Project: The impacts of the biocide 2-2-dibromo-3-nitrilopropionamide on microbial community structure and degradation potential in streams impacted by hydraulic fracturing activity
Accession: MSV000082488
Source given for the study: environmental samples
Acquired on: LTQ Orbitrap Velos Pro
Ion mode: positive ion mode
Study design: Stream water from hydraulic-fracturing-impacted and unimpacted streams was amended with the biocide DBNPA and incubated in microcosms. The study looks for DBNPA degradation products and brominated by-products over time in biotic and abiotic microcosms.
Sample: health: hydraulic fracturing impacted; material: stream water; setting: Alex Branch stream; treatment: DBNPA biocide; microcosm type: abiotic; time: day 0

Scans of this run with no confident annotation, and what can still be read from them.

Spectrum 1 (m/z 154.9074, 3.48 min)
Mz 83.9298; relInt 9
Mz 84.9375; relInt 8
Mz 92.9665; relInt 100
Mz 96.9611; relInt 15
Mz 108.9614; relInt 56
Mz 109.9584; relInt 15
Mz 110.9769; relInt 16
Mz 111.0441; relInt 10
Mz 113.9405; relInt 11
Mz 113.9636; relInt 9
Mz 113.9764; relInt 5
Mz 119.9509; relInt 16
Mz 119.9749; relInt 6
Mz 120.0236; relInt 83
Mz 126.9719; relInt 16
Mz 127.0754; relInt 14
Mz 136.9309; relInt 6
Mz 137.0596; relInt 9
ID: Likely inorganic or metal-containing ion.

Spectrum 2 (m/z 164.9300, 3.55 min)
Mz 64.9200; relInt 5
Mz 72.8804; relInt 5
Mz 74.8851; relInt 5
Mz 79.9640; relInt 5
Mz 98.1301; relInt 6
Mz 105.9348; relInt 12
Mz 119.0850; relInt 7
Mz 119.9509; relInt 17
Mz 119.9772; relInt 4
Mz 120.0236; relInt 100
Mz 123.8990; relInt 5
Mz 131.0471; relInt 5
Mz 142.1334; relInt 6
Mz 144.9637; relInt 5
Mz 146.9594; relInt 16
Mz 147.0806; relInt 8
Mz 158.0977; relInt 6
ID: Not annotated.

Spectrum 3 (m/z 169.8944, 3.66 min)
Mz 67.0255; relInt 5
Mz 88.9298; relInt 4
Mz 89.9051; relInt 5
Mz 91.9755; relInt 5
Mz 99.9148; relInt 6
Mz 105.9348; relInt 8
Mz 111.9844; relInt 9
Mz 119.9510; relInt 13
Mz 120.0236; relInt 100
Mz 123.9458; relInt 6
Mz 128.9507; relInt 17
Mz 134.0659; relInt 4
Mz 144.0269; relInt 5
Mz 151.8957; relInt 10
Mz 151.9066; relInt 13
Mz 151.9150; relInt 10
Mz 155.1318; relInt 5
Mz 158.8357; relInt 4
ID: Likely inorganic or metal-containing ion.

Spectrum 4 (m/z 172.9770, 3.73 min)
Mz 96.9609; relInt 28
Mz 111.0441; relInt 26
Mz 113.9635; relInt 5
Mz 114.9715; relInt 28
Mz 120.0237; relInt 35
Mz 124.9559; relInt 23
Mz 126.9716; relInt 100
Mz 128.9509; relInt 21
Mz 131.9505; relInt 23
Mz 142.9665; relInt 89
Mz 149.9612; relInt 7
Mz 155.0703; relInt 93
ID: Likely iron adduct ion: FeC4H7NO3+.

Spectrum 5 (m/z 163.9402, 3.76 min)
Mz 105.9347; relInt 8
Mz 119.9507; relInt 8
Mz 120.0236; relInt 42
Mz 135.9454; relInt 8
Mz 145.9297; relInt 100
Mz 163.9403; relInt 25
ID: Likely inorganic or metal-containing ion.

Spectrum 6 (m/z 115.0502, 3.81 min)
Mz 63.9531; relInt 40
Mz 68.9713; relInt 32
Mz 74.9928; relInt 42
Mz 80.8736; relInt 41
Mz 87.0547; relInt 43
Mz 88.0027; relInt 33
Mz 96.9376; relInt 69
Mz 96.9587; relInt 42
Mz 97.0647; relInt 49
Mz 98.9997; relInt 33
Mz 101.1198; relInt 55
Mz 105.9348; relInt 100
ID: C4H7N2O2+; most likely C4H6N2O2 as [M+H]+. No structure assigned. Much of the strong signal is not assigned to this ion.

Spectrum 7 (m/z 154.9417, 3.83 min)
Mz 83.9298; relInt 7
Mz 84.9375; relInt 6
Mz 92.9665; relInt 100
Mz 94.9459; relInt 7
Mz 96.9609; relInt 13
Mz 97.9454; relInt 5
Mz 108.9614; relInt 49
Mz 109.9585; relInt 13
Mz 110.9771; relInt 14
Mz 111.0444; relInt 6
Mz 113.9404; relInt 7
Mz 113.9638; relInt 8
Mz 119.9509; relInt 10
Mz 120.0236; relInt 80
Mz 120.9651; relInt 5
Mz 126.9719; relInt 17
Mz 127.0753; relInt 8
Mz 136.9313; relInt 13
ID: Likely inorganic or metal-containing ion.

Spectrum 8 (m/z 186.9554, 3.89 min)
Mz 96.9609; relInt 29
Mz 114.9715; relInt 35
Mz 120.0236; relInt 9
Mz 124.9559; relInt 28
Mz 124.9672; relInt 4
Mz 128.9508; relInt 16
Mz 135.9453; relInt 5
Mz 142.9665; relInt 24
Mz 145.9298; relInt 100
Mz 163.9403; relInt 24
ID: Likely inorganic or metal-containing ion.
